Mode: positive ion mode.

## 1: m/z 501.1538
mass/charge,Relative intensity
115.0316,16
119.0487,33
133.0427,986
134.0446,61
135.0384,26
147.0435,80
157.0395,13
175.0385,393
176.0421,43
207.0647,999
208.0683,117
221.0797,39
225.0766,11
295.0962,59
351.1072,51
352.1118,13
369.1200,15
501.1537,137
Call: Candidate ion formulas, none certain: C21H29N2O10S+, score 0.32. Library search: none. RT 3.4 min.

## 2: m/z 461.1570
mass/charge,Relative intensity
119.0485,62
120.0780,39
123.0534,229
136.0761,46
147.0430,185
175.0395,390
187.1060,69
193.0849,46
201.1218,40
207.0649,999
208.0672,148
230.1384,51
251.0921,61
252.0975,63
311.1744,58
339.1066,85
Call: No formula scored well. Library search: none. RT 3.6 min.

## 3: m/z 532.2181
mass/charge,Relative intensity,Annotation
181.0495,90,C9H9O4+
225.0754,272,C11H13O5+
226.0800,29,
231.0653,137,C13H11O4+
238.0853,21,
263.0886,29,
265.0864,47,C17H13O3+
275.0550,261,C14H11O6+
275.0886,52,
276.0576,38,
286.0464,45,
289.0717,29,
293.0796,29,
297.1128,55,C18H17O4+
304.0576,87,
319.0810,845,C16H15O7+
320.0852,149,
321.0836,26,
323.0922,34,
325.1072,75,C19H17O5+
326.1114,24,
337.0714,23,
342.1103,69,
351.0869,58,
352.0910,22,
357.1336,33,
368.0885,29,
369.0955,34,
383.1125,62,C21H19O7+
401.1240,28,
411.1081,156,
412.1127,31,
473.1448,999,C24H25O10+
474.1483,261,
475.1523,39,
532.2191,137,C27H34NO10+ (precursor)
Call: Likely formula C27H34NO10 ([M]+, ion C27H34NO10+). RT 3.6 min.
Ranked candidates for C27H34NO10 [M]+: COc1cc(C2c3c(cc(OC)c(O)c3OC)C=C(C(=O)O)C2C(=O)OCC[N+](C)(C)C)cc(OC)c1O (in silico): 12%; none of these: 88%

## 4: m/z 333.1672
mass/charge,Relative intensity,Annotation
86.0968,90,C5H12N+
120.0792,50,
126.0655,53,C5H8N3O+
131.0004,49,
132.0444,75,C8H6NO+
134.0579,46,
151.0611,72,C6H7N4O+
164.0686,71,
166.0888,166,
202.0965,41,C11H12N3O+
230.0918,93,C12H12N3O2+
232.1082,37,
242.0954,73,
245.0927,444,C13H13N2O3+
259.1215,669,
260.1234,105,
284.1137,298,C14H14N5O2+
291.1448,999,C14H19N4O3+
292.1466,79,
302.1257,266,C14H16N5O3+
333.1699,82,C15H21N6O3+ (precursor)
Call: Best ion formula, uncertain: C15H21N6O3+. RT 3.6 min.

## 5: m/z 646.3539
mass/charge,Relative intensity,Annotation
70.0653,58,C4H8N+
115.0889,61,
166.0860,85,C9H12NO2+
171.1483,87,C9H19N2O+
186.0876,35,
195.0665,31,
198.1246,144,
199.1340,44,
223.1088,33,
226.1180,675,C10H16N3O3+
227.1214,90,
251.0924,512,C14H11N4O+
252.0941,64,
283.1400,147,C12H19N4O4+
284.1377,28,
333.1555,138,
334.1455,100,C10H20N7O6+
344.1229,34,
351.1674,158,
352.1677,55,
361.1499,59,C17H21N4O5+
402.2121,43,
424.2520,31,
430.2052,39,
431.1920,167,C21H27N4O6+
432.1880,30,
448.2194,999,C21H30N5O6+
449.2216,306,
450.2231,55,
547.2812,32,
644.0118,33,
646.3609,52,C31H48N7O8+ (precursor)
Call: [M+H]+ of C31H47N7O8; probably CC(C)C(N)C(=O)NC(C(=O)N1CCCC1C(=O)NC(CCC(N)=O)C(=O)NCC(=O)NC(Cc1ccccc1)C(=O)O)C(C)C or a near isomer. RT 3.7 min.
Ranked candidates for C31H47N7O8 [M+H]+: CC(C)C(N)C(=O)NC(C(=O)N1CCCC1C(=O)NC(CCC(N)=O)C(=O)NCC(=O)NC(Cc1ccccc1)C(=O)O)C(C)C: 77%; none of these: 23%

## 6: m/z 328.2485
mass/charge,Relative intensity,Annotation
73.0288,57,C3H5O2+
89.0244,565,
93.0710,69,
95.0856,102,C7H11+
99.0443,156,C5H7O2+
105.0696,63,C8H9+
107.0864,384,C8H11+
108.0900,39,
109.1009,176,C8H13+
119.0896,41,
121.1012,629,C9H13+
122.1047,119,
123.0784,37,
123.1167,170,C9H15+
135.1167,868,C10H15+
136.1224,74,
137.1311,210,
139.1104,52,
147.1156,87,
149.0970,86,
161.1328,70,C12H17+
163.1478,245,C12H19+
165.0894,61,
165.1269,104,C11H17O+
167.1070,36,
179.1426,93,C12H19O+
189.1267,69,
193.1221,84,
207.1378,300,
208.1379,38,
209.1165,85,
251.1640,999,C15H23O3+
252.1648,76,
253.1689,39,
269.1761,111,
328.2484,990,C18H34NO4+ (precursor)
Call: Best ion formula, uncertain: C18H34NO4+. RT 3.7 min.

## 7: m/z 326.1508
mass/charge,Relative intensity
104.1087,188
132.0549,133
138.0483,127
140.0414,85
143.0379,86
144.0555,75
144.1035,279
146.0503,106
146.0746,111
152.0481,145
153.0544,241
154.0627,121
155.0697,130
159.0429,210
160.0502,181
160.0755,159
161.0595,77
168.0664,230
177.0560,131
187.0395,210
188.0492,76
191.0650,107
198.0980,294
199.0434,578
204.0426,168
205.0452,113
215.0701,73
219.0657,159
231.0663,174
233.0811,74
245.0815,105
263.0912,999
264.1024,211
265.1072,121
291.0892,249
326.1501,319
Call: By mass alone: 153.0544 C8H9O3+, 132.0549 C7H6N3+. No formula scored well. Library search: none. RT 3.8 min.

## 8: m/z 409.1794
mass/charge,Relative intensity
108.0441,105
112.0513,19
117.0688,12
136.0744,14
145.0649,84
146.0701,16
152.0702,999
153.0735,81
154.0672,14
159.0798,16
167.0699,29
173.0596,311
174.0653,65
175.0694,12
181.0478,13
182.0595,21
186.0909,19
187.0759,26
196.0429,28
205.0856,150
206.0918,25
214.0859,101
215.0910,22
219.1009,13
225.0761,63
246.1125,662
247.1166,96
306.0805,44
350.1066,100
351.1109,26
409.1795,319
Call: Mass differences fit C3H9N to 350.1066. Candidate ion formulas, none certain: C20H29N2O5S+, score 0.24. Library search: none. RT 3.9 min.

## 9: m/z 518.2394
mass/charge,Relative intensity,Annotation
86.0959,22,
131.0005,21,
145.0271,47,
147.0441,39,
177.0540,124,C10H9O3+
179.0715,31,
206.0582,33,
221.0808,999,
222.0835,138,
251.0940,30,
415.1447,32,
459.1291,30,
459.1633,53,C25H23N4O5+
518.2426,32,C28H32N5O5+ (precursor)
Call: Best ion formula, uncertain: C28H32N5O5+. This ion alone may not settle the call. RT 4.1 min.

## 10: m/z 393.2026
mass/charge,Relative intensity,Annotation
86.0968,26,
115.0556,18,
130.0636,17,
147.0420,30,
164.0435,16,
175.0396,132,C10H7O3+
199.1814,16,
207.0650,113,C11H11O4+
236.0677,31,
251.0905,999,C13H15O5+
252.0949,151,
253.0963,16,
Call: Best ion formula, uncertain: C20H29N2O6+. This ion alone may not settle the call. RT 4.1 min.

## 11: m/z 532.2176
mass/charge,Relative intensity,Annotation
147.0441,20,
175.0385,102,C10H7O3+
191.0702,39,
207.0652,396,C11H11O4+
208.0677,41,
225.0773,11,
263.0910,999,C14H15O5+
264.0944,173,
265.0966,18,
291.0865,75,C15H15O6+
532.2177,156,C27H34NO10+ (precursor)
Call: Likely formula C27H30O10 ([M+NH4]+, ion C27H34NO10+). RT 4.2 min.
Ranked candidates for C27H30O10 [M+NH4]+: CCOC(=O)C=Cc1cc(OC)c(OC(=O)C=Cc2cc(OC)c(OC(=O)CC)c(OC)c2)c(OC)c1 (in silico): 10%; none of these: 90%

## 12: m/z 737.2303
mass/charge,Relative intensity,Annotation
127.0382,44,C6H7O3+
175.0376,108,
207.0654,999,C11H11O4+
208.0684,172,
291.1073,34,
351.1116,54,C10H23O13+
352.1127,33,
369.1168,135,C17H21O9+
644.0127,94,
Call: Likely formula C34H42O19 ([M+H-H2O]+, ion C34H41O18+). RT 4.5 min.
Ranked candidates for C34H42O19 [M+H-H2O]+: 1,2-Disinapoylgentiobiose, COc1cc(C=CC(=O)OC2OC(COC3OC(CO)C(O)C(O)C3O)C(O)C(O)C2OC(=O)C=Cc2cc(OC)c(O)c(OC)c2)cc(OC)c1O: 6%; 3',6-Disinapoylsucrose, COc1cc(C=CC(=O)OCC2OC(OC3(CO)OC(CO)C(O)C3OC(=O)C=Cc3cc(OC)c(O)c(OC)c3)C(O)C(O)C2O)cc(OC)c1O: 6%; COc1cc(C=CC(=O)OCC2OC(CO)(OC3OC(CO)C(O)C(OC(=O)C=Cc4cc(OC)c(O)c(OC)c4)C3O)C(O)C2O)cc(OC)c1O: 3%; none of these: 85%

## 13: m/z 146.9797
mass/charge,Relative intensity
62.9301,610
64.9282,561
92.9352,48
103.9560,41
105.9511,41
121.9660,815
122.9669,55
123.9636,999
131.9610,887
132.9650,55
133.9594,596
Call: Likely inorganic or metal-containing ion. RT 8.7 min.

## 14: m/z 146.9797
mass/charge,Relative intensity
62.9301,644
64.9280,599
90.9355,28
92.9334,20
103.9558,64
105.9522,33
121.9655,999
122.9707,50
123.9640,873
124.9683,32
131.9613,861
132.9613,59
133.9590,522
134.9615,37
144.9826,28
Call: Likely inorganic or metal-containing ion. RT 9.2 min.

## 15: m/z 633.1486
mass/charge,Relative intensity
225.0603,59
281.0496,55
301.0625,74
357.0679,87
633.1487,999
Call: Likely siloxane background ion. This scan alone may not settle the call. RT 9.5 min.

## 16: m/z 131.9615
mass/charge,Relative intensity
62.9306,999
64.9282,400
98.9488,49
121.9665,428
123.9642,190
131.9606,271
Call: Likely inorganic or metal-containing ion. RT 13.2 min.

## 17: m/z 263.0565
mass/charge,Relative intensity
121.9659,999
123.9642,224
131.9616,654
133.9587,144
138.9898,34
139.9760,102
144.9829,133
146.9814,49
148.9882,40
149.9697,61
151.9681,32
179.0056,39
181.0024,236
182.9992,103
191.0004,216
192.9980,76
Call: Likely inorganic or metal-containing ion. RT 13.2 min.

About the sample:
Source given for the study: food metagenome
Acquired on: maXis
Study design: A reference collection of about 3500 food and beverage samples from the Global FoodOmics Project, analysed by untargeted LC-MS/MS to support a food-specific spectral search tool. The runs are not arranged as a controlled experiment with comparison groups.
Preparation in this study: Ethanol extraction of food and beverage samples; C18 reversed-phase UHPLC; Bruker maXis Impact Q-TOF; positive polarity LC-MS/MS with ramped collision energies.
Sample: material: food and beverage; extract: ethanol; method: C18 RP-UHPLC, Bruker maXis Impact Q-TOF, positive mode LC-MS/MS
Dataset: Global Foodomics dataset 3500
